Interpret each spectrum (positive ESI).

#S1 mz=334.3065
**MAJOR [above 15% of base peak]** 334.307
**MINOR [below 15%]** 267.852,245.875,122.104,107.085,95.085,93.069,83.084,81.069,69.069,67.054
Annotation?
Tentatively Icosanamide, CCCCCCCCCCCCCCCCCCCC(N)=O or a related isomer (C20H41NO, [M+Na]+). Likely class: Fatty Acyls. Another ion of the same compound would help confirm this. Estimated probability 0.52. RT 14.7 min.
Peaks: 67.054 = C5H7+ | 69.069 = C5H9+ | 81.069 = C6H9+ | 83.084 = C6H11+ | 93.069 = C7H9+ | 95.085 = C7H11+ | 107.085 = C8H11+ | 334.307 = precursor

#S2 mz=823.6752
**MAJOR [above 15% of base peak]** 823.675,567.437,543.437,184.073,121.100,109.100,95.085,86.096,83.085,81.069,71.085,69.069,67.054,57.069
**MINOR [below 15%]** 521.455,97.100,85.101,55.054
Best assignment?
Small ions: 121.100 C9H13+, 109.100 C8H13+, 97.100 C7H13+, 95.085 C7H11+, 86.096 C5H12N+, 85.101 C6H13+, 83.085 C6H11+, 81.069 C6H9+, 71.085 C5H11+, 69.069 C5H9+, 67.054 C5H7+, 57.069 C4H9+, 55.054 C4H7+. RT 14.8 min.

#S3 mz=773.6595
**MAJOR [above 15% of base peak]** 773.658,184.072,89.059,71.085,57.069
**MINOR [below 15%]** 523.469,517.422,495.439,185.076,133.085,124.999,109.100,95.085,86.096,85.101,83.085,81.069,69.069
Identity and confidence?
Small ions: 133.085 C6H13O3+, 109.100 C8H13+, 95.085 C7H11+, 89.059 C4H9O2+, 86.096 C5H12N+, 85.101 C6H13+, 83.085 C6H11+, 81.069 C6H9+, 71.085 C5H11+, 69.069 C5H9+, 57.069 C4H9+. RT 14.8 min.

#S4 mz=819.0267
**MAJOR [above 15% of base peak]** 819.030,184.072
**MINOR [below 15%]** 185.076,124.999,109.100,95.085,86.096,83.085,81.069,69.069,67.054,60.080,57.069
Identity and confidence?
Small ions: 95.085 C7H11+, 86.096 C5H12N+. RT 14.8 min.

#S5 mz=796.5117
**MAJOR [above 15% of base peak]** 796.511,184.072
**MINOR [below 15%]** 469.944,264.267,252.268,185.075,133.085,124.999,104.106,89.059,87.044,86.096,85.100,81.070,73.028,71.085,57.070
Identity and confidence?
Small ions: 133.085 C6H13O3+, 89.059 C4H9O2+, 86.096 C5H12N+. RT 14.8 min.

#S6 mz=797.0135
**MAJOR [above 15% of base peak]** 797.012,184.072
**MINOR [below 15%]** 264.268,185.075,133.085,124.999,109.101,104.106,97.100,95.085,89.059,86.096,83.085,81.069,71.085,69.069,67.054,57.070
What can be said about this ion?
Small ions: 104.106 C5H14NO+, 95.085 C7H11+, 89.059 C4H9O2+, 86.096 C5H12N+, 83.085 C6H11+, 81.069 C6H9+, 71.085 C5H11+, 57.070 C4H9+. RT 14.8 min.

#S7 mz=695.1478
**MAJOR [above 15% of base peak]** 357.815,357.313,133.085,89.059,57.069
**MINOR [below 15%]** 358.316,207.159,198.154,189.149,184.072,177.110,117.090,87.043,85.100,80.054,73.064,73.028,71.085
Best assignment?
Small ions: 133.085 C6H13O3+, 89.059 C4H9O2+, 87.043 C4H7O2+, 85.100 C6H13+, 73.064 C4H9O+, 73.028 C3H5O2+, 71.085 C5H11+, 57.069 C4H9+. RT 14.9 min.

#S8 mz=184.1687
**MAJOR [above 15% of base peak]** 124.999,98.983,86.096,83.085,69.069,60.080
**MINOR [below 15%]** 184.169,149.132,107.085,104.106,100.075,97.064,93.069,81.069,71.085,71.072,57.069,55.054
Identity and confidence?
Best ion formula, uncertain: C11H22NO+. Estimated probability 0.89. RT 14.9 min.
Peaks: 55.054 = C4H7+ loss of C7H15NO | 57.069 = C4H9+ loss of C7H13NO | 60.080 = C3H10N+ loss of C8H12O | 69.069 = C5H9+ loss of C6H13NO | 81.069 = C6H9+ loss of C5H13NO | 83.085 = C6H11+ loss of C5H11NO | 86.096 = C5H12N+ loss of C6H10O | 93.069 = C7H9+ loss of C4H13NO | 104.106 = C5H14NO+ loss of C6H8 | 149.132 = C11H17+ loss of H2O + NH3 | 184.169 = precursor

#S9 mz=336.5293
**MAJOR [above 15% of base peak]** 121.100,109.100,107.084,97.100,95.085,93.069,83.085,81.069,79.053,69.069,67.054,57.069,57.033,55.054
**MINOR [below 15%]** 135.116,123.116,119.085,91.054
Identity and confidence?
Small ions: 135.116 C10H15+, 123.116 C9H15+, 121.100 C9H13+, 119.085 C9H11+, 109.100 C8H13+, 107.084 C8H11+, 97.100 C7H13+, 95.085 C7H11+, 93.069 C7H9+, 91.054 C7H7+, 83.085 C6H11+, 81.069 C6H9+, 79.053 C6H7+, 69.069 C5H9+, 67.054 C5H7+, 57.069 C4H9+, 57.033 C3H5O+, 55.054 C4H7+. RT 14.9 min.

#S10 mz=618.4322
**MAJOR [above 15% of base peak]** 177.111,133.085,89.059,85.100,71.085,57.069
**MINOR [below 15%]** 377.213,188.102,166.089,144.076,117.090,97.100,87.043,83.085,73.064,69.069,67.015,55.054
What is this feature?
Ranked ion formulas (unconfirmed): C34H61NNaO7+ 0.09. Small ions: 144.076 C5H10N3O2+, 133.085 C6H13O3+, 117.090 C6H13O2+, 97.100 C7H13+, 89.059 C4H9O2+, 87.043 C4H7O2+, 85.100 C6H13+, 83.085 C6H11+, 73.064 C4H9O+, 71.085 C5H11+, 69.069 C5H9+, 57.069 C4H9+, 55.054 C4H7+. RT 14.9 min.

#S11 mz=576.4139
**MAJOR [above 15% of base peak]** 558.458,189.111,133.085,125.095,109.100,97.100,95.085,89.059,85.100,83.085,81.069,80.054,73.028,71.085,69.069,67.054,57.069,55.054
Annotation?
Small ions: 133.085 C6H13O3+, 125.095 C8H13O+, 109.100 C8H13+, 97.100 C7H13+, 95.085 C7H11+, 89.059 C4H9O2+, 85.100 C6H13+, 83.085 C6H11+, 81.069 C6H9+, 73.028 C3H5O2+, 71.085 C5H11+, 69.069 C5H9+, 67.054 C5H7+, 57.069 C4H9+, 55.054 C4H7+. RT 15.0 min.

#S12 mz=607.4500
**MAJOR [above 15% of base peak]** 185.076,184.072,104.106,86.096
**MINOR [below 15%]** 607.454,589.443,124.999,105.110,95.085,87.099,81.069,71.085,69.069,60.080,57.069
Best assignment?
Likely the lipid LPC 24:1 (C32H64NO7P, [M+H]+). What was isolated is the M+1 isotope of that ion. Estimated probability 0.71. RT 15.0 min.

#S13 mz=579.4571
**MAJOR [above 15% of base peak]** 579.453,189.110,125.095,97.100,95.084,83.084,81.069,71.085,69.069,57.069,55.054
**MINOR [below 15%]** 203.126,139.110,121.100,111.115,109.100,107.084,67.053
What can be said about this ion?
Best ion formula, uncertain: C33H64NaO6+. This scan alone may not settle the call. Estimated probability 0.71. RT 15.0 min.
Peaks: 55.054 = C4H7+ | 57.069 = C4H9+ | 67.053 = C5H7+ | 69.069 = C5H9+ | 71.085 = C5H11+ | 81.069 = C6H9+ | 83.084 = C6H11+ | 95.084 = C7H11+ | 97.100 = C7H13+ | 107.084 = C8H11+ | 109.100 = C8H13+ | 111.115 = C8H15+ | 121.100 = C9H13+ | 125.095 = C8H13O+ | 139.110 = C9H15O+ | 189.110 = C9H17O4+ | 203.126 = C10H19O4+ | 579.453 = precursor

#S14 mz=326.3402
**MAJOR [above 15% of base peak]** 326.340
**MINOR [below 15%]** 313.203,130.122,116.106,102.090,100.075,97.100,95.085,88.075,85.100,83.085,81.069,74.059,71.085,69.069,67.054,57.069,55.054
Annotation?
Tentatively henicosanamide, CCCCCCCCCCCCCCCCCCCCC(N)=O or a related isomer (C21H43NO, [M+H]+). Likely class: Fatty Acyls. Estimated probability 0.53. RT 15.2 min.
Structure candidates for C21H43NO [M+H]+, most likely first: 53% henicosanamide, CCCCCCCCCCCCCCCCCCCCC(N)=O | 47% something else
Peaks: 55.054 = C4H7+ | 57.069 = C4H9+ | 67.054 = C5H7+ | 69.069 = C5H9+ | 71.085 = C5H11+ | 74.059 = C3H8NO+ | 81.069 = C6H9+ | 83.085 = C6H11+ | 85.100 = C6H13+ | 88.075 = C4H10NO+ | 95.085 = C7H11+ | 97.100 = C7H13+ | 100.075 = C5H10NO+ | 102.090 = C5H12NO+ | 116.106 = C6H14NO+ | 130.122 = C7H16NO+ loss of C14H28 | 326.340 = precursor

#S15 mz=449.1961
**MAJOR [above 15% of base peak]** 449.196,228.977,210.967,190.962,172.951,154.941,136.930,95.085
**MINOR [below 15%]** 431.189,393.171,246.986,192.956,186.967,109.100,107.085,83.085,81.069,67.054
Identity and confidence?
Small ions: 109.100 C8H13+, 107.085 C8H11+, 95.085 C7H11+, 83.085 C6H11+, 81.069 C6H9+, 67.054 C5H7+. RT 15.2 min.

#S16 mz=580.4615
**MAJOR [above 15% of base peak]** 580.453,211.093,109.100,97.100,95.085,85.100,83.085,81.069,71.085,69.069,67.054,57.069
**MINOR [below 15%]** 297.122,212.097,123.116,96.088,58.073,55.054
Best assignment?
Small ions: 123.116 C9H15+, 109.100 C8H13+, 97.100 C7H13+, 95.085 C7H11+, 85.100 C6H13+, 83.085 C6H11+, 81.069 C6H9+, 71.085 C5H11+, 69.069 C5H9+, 67.054 C5H7+, 57.069 C4H9+, 55.054 C4H7+. RT 15.2 min.

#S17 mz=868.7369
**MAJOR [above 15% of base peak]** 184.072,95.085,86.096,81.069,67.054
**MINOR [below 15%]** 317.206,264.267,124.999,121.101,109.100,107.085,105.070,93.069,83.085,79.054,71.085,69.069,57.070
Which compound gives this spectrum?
Small ions: 121.101 C9H13+, 109.100 C8H13+, 107.085 C8H11+, 95.085 C7H11+, 93.069 C7H9+, 86.096 C5H12N+, 83.085 C6H11+, 81.069 C6H9+, 79.054 C6H7+, 71.085 C5H11+, 69.069 C5H9+, 67.054 C5H7+, 57.070 C4H9+. RT 15.2 min.

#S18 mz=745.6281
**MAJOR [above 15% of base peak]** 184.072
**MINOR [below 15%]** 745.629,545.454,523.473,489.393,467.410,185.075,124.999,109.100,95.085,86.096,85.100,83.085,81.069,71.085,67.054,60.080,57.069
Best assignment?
Small ions: 95.085 C7H11+, 86.096 C5H12N+, 71.085 C5H11+, 57.069 C4H9+. RT 15.2 min.

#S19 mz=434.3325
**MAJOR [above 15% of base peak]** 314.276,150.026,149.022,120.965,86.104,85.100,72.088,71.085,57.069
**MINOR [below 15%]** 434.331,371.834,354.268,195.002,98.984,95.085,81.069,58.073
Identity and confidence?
Best ion formula, uncertain: C27H45O4+. What was isolated is the M+1 isotope of that ion. Estimated probability 0.79. RT 15.2 min.

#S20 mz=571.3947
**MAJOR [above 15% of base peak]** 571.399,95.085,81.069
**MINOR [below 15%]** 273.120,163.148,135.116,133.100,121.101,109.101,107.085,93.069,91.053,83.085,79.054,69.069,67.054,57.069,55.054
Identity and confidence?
Ranked ion formulas (unconfirmed): C33H56NaO6+ 0.16. Small ions: 135.116 C10H15+, 133.100 C10H13+, 121.101 C9H13+, 109.101 C8H13+, 107.085 C8H11+, 95.085 C7H11+, 93.069 C7H9+, 91.053 C7H7+, 83.085 C6H11+, 81.069 C6H9+, 79.054 C6H7+, 69.069 C5H9+, 67.054 C5H7+, 57.069 C4H9+, 55.054 C4H7+. RT 15.3 min.

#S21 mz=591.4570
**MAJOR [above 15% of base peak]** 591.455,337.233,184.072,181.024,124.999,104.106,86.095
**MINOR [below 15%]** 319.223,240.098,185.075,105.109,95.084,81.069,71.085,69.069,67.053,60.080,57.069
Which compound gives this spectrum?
Best ion formula, uncertain: C32H65NO6P+. What was isolated is the M+1 isotope of that ion. Estimated probability 0.80. RT 15.3 min.

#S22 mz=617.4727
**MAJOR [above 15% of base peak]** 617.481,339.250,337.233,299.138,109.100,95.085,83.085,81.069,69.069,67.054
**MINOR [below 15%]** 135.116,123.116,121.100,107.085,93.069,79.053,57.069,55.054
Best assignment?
Ranked ion formulas (unconfirmed): C38H65O6+ 0.20. Small ions: 135.116 C10H15+, 123.116 C9H15+, 121.100 C9H13+, 109.100 C8H13+, 107.085 C8H11+, 95.085 C7H11+, 93.069 C7H9+, 83.085 C6H11+, 81.069 C6H9+, 79.053 C6H7+, 69.069 C5H9+, 67.054 C5H7+, 57.069 C4H9+, 55.054 C4H7+. RT 15.3 min.

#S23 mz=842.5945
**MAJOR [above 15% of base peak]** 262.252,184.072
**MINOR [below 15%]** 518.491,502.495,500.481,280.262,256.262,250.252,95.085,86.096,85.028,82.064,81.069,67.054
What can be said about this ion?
A weak lead: Hex2Cer 34:2;O2, C46H85NO13, [M+H-H2O]+. Estimated probability 0.66. RT 15.3 min.
Peaks: 184.072 = C9H12O4+• | 250.252 = C17H32N+ | 262.252 = C18H32N+ | 280.262 = C18H34NO+

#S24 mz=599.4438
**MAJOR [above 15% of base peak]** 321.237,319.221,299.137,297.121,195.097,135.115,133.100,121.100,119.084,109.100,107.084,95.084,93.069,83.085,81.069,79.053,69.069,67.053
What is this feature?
Small ions: 135.115 C10H15+, 133.100 C10H13+, 119.084 C9H11+, 109.100 C8H13+, 107.084 C8H11+, 95.084 C7H11+, 93.069 C7H9+, 83.085 C6H11+, 81.069 C6H9+, 79.053 C6H7+, 69.069 C5H9+, 67.053 C5H7+. RT 15.3 min.

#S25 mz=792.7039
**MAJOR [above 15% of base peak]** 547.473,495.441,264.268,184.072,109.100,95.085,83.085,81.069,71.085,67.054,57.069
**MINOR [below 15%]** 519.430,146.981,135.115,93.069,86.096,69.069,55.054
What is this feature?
Small ions: 135.115 C10H15+, 109.100 C8H13+, 95.085 C7H11+, 93.069 C7H9+, 86.096 C5H12N+, 83.085 C6H11+, 81.069 C6H9+, 71.085 C5H11+, 69.069 C5H9+, 67.054 C5H7+, 57.069 C4H9+, 55.054 C4H7+. RT 15.3 min.

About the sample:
Sample origin: Homo sapiens
Mass spectrometer: Orbitrap Fusion Lumos
Preparation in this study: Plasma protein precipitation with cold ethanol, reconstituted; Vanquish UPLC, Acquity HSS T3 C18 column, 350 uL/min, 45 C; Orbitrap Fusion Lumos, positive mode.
Method: C18 HSS T3, positive mode
Extract: cold ethanol protein precipitation
Group: suite 1 material B
Material: plasma (NIST RM 8231 suite)
Study: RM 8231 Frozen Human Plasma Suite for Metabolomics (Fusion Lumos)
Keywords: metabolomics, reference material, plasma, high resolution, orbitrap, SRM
